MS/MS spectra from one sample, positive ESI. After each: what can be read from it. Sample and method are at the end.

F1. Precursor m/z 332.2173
84.084 (13), 86.099 (69), 116.073 (19), 120.084 (13), 128.109 (8), 129.103 (21, C6H13N2O+), 132.104 (13), 136.076 (7, C8H10NO+), 138.091 (7), 147.078 (9), 169.132 (6), 173.130 (100, C8H17N2O2+), 174.132 (12), 175.089 (7), 175.118 (8), 185.167 (7), 201.125 (69, C9H17N2O3+), 202.125 (10), 211.144 (8, C11H19N2O2+), 219.140 (8), 221.087 (7), 255.149 (8), 286.169 (7), 303.177 (6), 325.165 (7), 327.248 (8), 330.690 (7), 332.219 (21, C15H30N3O5+ precursor)
Annotation?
Best ion formula, uncertain: C15H30N3O5+. This scan alone may not settle the call. Confidence 0.82. tR 170 s.
Candidates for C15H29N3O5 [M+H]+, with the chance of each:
- Ser-Leu-Leu, CC(C)CC(NC(=O)C(CC(C)C)NC(=O)C(N)CO)C(=O)O: 0.13
- Ser-Ile-Ile, CCC(C)C(NC(=O)C(NC(=O)C(N)CO)C(C)CC)C(=O)O: 0.08
- Ser-Ile-Leu, CCC(C)C(NC(=O)C(N)CO)C(=O)NC(CC(C)C)C(=O)O: 0.07
- Thr-Val-Leu, CC(C)CC(NC(=O)C(NC(=O)C(N)C(C)O)C(C)C)C(=O)O: 0.06
- Ser-Leu-Ile, CCC(C)C(NC(=O)C(CC(C)C)NC(=O)C(N)CO)C(=O)O: 0.05
- something else: 0.61

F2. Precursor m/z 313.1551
84.084 (6), 86.098 (12), 90.056 (3), 102.054 (3), 103.060 (4), 118.075 (3), 120.082 (100, C8H10N+), 121.087 (5), 129.104 (7), 130.054 (4), 130.090 (3), 132.109 (3), 143.120 (5), 154.083 (3), 159.091 (3), 166.089 (15), 181.109 (3), 185.129 (3), 201.125 (5), 207.120 (5), 234.145 (3), 235.119 (4), 285.147 (3), 287.150 (3), 303.172 (4), 310.191 (3), 311.304 (6), 313.155 (30, C18H21N2O3+ precursor)
Annotation?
Tentatively Phe-Phe, NC(Cc1ccccc1)C(=O)NC(Cc1ccccc1)C(=O)O or a related isomer (C18H20N2O3, [M+H]+). Likely class: Carboxylic acids and derivatives. This scan alone may not settle the call. Confidence 0.52. tR 176 s.
Candidates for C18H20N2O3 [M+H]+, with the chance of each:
- Phe-Phe, NC(Cc1ccccc1)C(=O)NC(Cc1ccccc1)C(=O)O: 0.52
- something else: 0.48

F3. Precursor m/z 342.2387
84.047 (3), 84.084 (5), 86.099 (22), 115.087 (3), 116.072 (2), 120.082 (6), 129.102 (4, C6H13N2O+), 130.035 (3), 155.091 (3), 156.079 (2), 165.067 (2), 183.151 (5), 187.146 (3), 197.101 (2), 199.182 (3), 200.138 (2), 200.184 (2), 211.142 (11), 212.147 (3), 213.122 (4), 215.133 (2), 227.176 (8, C12H23N2O2+), 229.156 (100, C11H21N2O3+), 230.160 (14), 259.110 (3), 266.122 (3), 340.673 (3), 342.240 (62, C17H32N3O4+ precursor)
What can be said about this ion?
Tentatively diprotin A, CCC(C)C(N)C(=O)N1CCCC1C(=O)NC(C(=O)O)C(C)CC or a related isomer (C17H31N3O4, [M+H]+). This scan alone may not settle the call. Confidence 0.54. tR 166 s.
Candidates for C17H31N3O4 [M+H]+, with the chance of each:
- diprotin A, CCC(C)C(N)C(=O)N1CCCC1C(=O)NC(C(=O)O)C(C)CC: 0.34
- CCC(C)C(N)C(=O)N1CCC(C(=O)NC(C(=O)O)C(C)C)CC1: 0.05
- Leu-Pro-Ile, CCC(C)C(NC(=O)C1CCCN1C(=O)C(N)CC(C)C)C(=O)O: 0.04
- Ile-Pro-Leu, CCC(C)C(N)C(=O)N1CCCC1C(=O)NC(CC(C)C)C(=O)O: 0.04
- something else: 0.53

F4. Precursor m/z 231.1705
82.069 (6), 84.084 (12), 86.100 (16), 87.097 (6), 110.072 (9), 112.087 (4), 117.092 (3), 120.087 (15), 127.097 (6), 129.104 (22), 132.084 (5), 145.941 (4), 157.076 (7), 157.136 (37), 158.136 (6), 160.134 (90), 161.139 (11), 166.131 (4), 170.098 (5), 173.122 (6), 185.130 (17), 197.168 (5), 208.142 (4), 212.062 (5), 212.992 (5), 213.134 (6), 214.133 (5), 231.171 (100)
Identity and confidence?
Ion C11H23N2O3+, likely [M+H]+ of C11H22N2O3; structure open. tR 170 s.

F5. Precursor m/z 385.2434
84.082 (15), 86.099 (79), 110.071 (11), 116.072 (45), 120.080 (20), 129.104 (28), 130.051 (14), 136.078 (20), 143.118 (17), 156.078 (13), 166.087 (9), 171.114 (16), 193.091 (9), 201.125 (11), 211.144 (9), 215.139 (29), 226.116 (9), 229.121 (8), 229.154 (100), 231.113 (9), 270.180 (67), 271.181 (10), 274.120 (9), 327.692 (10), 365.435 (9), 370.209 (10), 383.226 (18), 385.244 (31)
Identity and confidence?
Best ion formula, uncertain: C18H33N4O5+. This scan alone may not settle the call. tR 162 s.

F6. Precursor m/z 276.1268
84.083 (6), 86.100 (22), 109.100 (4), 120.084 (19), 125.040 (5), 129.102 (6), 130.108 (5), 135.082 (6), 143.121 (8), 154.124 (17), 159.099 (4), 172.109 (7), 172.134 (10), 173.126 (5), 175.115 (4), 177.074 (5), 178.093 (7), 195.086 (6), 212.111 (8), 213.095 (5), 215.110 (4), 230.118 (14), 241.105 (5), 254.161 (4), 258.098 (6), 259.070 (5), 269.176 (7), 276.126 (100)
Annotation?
Mass differences fit CH2O2 + H2O to 212.111. tR 171 s.

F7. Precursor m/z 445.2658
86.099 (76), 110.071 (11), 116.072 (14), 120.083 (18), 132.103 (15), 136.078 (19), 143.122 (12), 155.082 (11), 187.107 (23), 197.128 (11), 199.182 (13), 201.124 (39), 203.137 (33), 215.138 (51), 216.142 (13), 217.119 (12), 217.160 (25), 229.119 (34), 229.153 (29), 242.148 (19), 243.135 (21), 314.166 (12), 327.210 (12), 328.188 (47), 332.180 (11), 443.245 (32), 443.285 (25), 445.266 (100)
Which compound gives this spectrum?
The ion is C20H37N4O7+. This scan alone may not settle the call. tR 160 s.

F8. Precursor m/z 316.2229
84.084 (5), 86.099 (45), 87.103 (2), 88.041 (2), 102.056 (2), 110.074 (4), 120.082 (8, C8H10N+), 129.104 (8, C6H13N2O+), 130.086 (2), 132.103 (9, C6H14NO2+), 136.077 (4, C8H10NO+), 156.075 (5), 157.133 (61, C8H17N2O+), 158.136 (5), 175.116 (2), 184.132 (2), 185.129 (100, C9H17N2O2+), 186.131 (10), 199.180 (3), 201.124 (3), 203.139 (3), 245.186 (7, C12H25N2O3+), 268.052 (3), 286.208 (2), 308.173 (2), 314.221 (2), 314.715 (3), 316.224 (15, C15H30N3O4+ precursor)
Which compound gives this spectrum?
Ion C15H30N3O4+, likely [M+H]+ of C15H29N3O4; structure open. This scan alone may not settle the call. Confidence 0.74. tR 162 s.
Candidates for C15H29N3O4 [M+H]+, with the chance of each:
- Leu-Ala-Leu, CC(C)CC(N)C(=O)NC(C)C(=O)NC(CC(C)C)C(=O)O: 0.11
- Ala-Ile-Ile, CCC(C)C(NC(=O)C(NC(=O)C(C)N)C(C)CC)C(=O)O: 0.05
- Ala-Leu-Leu, CC(C)CC(NC(=O)C(CC(C)C)NC(=O)C(C)N)C(=O)O: 0.04
- Ala-Ile-Leu, CCC(C)C(NC(=O)C(C)N)C(=O)NC(CC(C)C)C(=O)O: 0.03
- Ala-Leu-Ile, CCC(C)C(NC(=O)C(CC(C)C)NC(=O)C(C)N)C(=O)O: 0.03
- something else: 0.74

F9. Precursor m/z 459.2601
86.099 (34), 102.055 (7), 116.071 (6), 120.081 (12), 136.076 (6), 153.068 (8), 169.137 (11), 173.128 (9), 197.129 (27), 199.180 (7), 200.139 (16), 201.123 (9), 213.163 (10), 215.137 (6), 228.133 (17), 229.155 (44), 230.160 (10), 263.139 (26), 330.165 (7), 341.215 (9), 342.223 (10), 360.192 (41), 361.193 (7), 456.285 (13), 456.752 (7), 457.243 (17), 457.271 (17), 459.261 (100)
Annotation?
Best ion formula, uncertain: C24H35N4O5+. This scan alone may not settle the call. tR 178 s.

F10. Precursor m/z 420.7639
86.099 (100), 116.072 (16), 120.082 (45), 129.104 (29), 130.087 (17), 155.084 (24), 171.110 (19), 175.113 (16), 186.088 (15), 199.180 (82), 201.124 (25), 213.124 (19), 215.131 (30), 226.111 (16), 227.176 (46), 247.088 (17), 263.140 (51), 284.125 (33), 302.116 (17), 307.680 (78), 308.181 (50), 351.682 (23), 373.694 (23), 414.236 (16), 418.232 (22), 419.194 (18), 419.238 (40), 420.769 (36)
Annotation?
Low-mass fragments fit 130.087 C6H12NO2+, 120.082 C8H10N+, 116.072 C5H10NO2+. tR 178 s.

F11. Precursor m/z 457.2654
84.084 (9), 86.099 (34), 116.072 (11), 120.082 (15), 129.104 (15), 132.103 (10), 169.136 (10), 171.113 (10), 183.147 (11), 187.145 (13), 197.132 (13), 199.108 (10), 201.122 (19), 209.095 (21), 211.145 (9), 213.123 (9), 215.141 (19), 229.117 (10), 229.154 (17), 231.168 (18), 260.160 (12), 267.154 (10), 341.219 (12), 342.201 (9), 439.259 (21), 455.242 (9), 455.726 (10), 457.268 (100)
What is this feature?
Best ion formula, uncertain: C21H37N4O7+. This scan alone may not settle the call. tR 161 s.

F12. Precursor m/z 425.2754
84.048 (4), 84.085 (4), 86.099 (13), 116.072 (5), 120.082 (8), 129.104 (8, C6H13N2O+), 159.093 (5, C10H11N2+), 169.135 (12, C9H17N2O+), 183.150 (17, C10H19N2O+), 187.105 (4), 197.129 (22, C10H17N2O2+), 211.145 (26, C11H19N2O2+), 212.149 (6), 213.126 (4, C13H15N3+•), 215.140 (20, C10H19N2O3+), 229.156 (3, C11H21N2O3+), 230.158 (3), 274.121 (3), 279.135 (6, C14H19N2O4+), 282.222 (3, C20H28N+), 310.214 (19, C16H28N3O3+), 312.199 (5), 415.207 (4), 422.766 (8), 422.880 (3), 423.250 (8), 423.736 (6), 425.276 (100, C21H37N4O5+ precursor)
What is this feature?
Best ion formula, uncertain: C21H37N4O5+. Confidence 0.76. tR 171 s.

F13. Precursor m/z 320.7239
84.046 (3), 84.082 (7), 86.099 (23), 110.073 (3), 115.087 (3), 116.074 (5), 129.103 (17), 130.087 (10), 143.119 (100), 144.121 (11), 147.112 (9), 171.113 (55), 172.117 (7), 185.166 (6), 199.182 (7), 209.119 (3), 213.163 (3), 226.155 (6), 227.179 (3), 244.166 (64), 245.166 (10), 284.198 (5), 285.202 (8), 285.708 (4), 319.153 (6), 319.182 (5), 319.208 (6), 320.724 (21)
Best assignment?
No annotation. tR 170 s.

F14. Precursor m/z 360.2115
84.084 (12), 86.099 (78), 87.057 (8), 110.072 (9, C5H8N3+), 116.073 (25), 120.082 (35, C8H10N+), 129.103 (19, C6H13N2O+), 130.088 (8), 132.102 (23, C6H14NO2+), 141.102 (8, C7H13N2O+), 156.104 (14), 160.132 (11), 170.062 (8), 183.115 (15), 197.127 (9), 200.139 (25, C9H18N3O2+), 201.123 (100, C9H17N2O3+), 213.128 (13, C15H17O+), 215.140 (25, C10H19N2O3+), 217.133 (29, C13H17N2O+), 228.133 (40), 229.120 (92, C10H17N2O4+), 244.111 (10, C15H16O3+•), 245.130 (30, C14H17N2O2+), 247.130 (18, C10H19N2O5+), 263.139 (32, C14H19N2O3+), 326.713 (8), 342.201 (10)
What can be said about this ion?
Best ion formula, uncertain: C16H30N3O6+. This scan alone may not settle the call. Confidence 0.85. tR 167 s.
Candidates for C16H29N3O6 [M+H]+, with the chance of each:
- Leu-Asp-Leu, CC(C)CC(N)C(=O)NC(CC(=O)O)C(=O)NC(CC(C)C)C(=O)O: 0.07
- Ile-Asp-Ile, CCC(C)C(N)C(=O)NC(CC(=O)O)C(=O)NC(C(=O)O)C(C)CC: 0.05
- Asp-Ile-Leu, CCC(C)C(NC(=O)C(N)CC(=O)O)C(=O)NC(CC(C)C)C(=O)O: 0.04
- Leu-Asp-Ile, CCC(C)C(NC(=O)C(CC(=O)O)NC(=O)C(N)CC(C)C)C(=O)O: 0.04
- Ile-Asp-Leu, CCC(C)C(N)C(=O)NC(CC(=O)O)C(=O)NC(CC(C)C)C(=O)O: 0.04
- something else: 0.76

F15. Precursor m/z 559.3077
86.099 (24), 101.073 (10), 159.093 (10, C10H11N2+), 169.100 (9), 187.109 (17, C8H15N2O3+), 197.127 (10), 200.140 (36, C9H18N3O2+), 201.124 (28, C9H17N2O3+), 215.140 (15, C10H19N2O3+), 228.137 (24), 229.121 (12, C11H13N6+), 230.118 (13, C14H16NO2+), 272.164 (11), 284.123 (10), 329.154 (10), 332.185 (12), 343.161 (11, C14H23N4O6+), 357.178 (41, C15H25N4O6+), 389.186 (10, C21H27NO6+•), 428.212 (9), 442.227 (31), 470.262 (25, C21H36N5O7+), 541.294 (10), 556.771 (9), 556.812 (16), 557.302 (15), 557.800 (9), 559.310 (100, C24H43N6O9+ precursor)
Identity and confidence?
Best ion formula, uncertain: C24H43N6O9+. This scan alone may not settle the call. Confidence 0.74. tR 167 s.

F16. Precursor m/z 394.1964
84.083 (14), 86.099 (100), 88.039 (8, C3H6NO2+), 110.071 (22, C5H8N3+), 116.071 (13, C5H10NO2+), 120.079 (28), 129.104 (20), 136.077 (11, C8H10NO+), 159.090 (8), 166.087 (41, C9H12NO2+), 171.112 (9), 183.112 (10), 200.140 (45, C9H18N3O2+), 201.126 (26, C12H15N3+•), 209.103 (7, C8H17O6+), 213.160 (17, C11H21N2O2+), 223.112 (9, C16H15O+), 228.069 (8), 228.134 (33, C10H18N3O3+), 229.117 (72), 231.104 (11, C17H13N+•), 243.136 (9), 263.106 (11, C16H13N3O+•), 281.112 (18), 376.189 (14, C19H26N3O5+), 392.175 (13), 392.226 (10), 394.196 (41, C19H28N3O6+ precursor)
Which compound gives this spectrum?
Best ion formula, uncertain: C19H28N3O6+. This scan alone may not settle the call. Confidence 0.73. tR 176 s.
Candidates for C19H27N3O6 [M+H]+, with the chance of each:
- Leu-Asp-Phe, CC(C)CC(N)C(=O)NC(CC(=O)O)C(=O)NC(Cc1ccccc1)C(=O)O: 0.09
- Asp-Leu-Phe, CC(C)CC(NC(=O)C(N)CC(=O)O)C(=O)NC(Cc1ccccc1)C(=O)O: 0.08
- Phe-Asp-Leu, CC(C)CC(NC(=O)C(CC(=O)O)NC(=O)C(N)Cc1ccccc1)C(=O)O: 0.04
- Asp-Phe-Leu, CC(C)CC(NC(=O)C(Cc1ccccc1)NC(=O)C(N)CC(=O)O)C(=O)O: 0.03
- something else: 0.76

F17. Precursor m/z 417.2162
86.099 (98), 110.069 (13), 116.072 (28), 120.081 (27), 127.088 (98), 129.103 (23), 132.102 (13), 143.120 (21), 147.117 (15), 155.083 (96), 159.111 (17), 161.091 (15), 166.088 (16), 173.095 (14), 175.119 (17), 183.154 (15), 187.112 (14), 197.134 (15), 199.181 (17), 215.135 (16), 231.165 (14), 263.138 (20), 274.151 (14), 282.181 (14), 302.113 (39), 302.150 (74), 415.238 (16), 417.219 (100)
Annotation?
Low-mass fragments fit 166.088 C9H12NO2+, 147.117 C11H15+, 129.103 C6H13N2O+, 127.088 C6H11N2O+, 120.081 C8H10N+, 116.072 C5H10NO2+. tR 169 s.

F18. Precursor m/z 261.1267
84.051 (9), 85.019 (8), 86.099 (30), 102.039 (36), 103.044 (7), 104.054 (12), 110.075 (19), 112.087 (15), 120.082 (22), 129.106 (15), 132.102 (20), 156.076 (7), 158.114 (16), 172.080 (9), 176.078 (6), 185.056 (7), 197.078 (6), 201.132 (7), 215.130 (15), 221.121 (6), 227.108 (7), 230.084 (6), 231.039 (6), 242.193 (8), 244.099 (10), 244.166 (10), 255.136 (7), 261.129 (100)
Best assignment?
Best ion formula, uncertain: C11H21N2O3S+. This scan alone may not settle the call. tR 165 s.

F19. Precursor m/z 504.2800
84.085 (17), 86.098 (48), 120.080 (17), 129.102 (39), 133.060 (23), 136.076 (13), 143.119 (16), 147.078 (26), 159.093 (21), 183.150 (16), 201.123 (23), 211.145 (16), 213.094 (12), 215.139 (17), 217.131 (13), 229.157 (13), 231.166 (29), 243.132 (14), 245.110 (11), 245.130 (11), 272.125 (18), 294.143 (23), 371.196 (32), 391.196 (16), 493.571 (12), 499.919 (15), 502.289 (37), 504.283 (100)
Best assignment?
Low-mass fragments fit 143.119 C7H15N2O+, 136.076 C8H10NO+. tR 177 s.

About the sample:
Source: Mus musculus
Mass spectrometer: maXis
Preparation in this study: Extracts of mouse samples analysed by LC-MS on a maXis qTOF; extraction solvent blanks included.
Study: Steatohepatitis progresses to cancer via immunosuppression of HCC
Keywords: HCC, NAFLD, NASH
